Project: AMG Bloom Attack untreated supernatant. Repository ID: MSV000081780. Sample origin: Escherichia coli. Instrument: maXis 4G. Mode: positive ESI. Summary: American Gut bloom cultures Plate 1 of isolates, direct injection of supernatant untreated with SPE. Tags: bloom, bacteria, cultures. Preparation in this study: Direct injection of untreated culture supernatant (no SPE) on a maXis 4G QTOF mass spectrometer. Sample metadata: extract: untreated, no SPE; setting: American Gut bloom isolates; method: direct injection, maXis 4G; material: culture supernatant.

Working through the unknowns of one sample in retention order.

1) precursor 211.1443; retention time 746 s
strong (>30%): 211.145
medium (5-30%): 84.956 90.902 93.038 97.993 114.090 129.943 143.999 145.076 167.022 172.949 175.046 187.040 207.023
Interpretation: Composition C11H19N2O2+; not identified further. This scan alone may not settle the call.

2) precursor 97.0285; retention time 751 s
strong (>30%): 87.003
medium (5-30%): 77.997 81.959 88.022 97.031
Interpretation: Composition C5H5O2+; not identified further. This scan alone may not settle the call.

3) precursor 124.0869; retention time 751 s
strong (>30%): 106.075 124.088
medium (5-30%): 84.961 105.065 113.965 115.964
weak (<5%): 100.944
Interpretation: Tentative composition C6H10N3+.
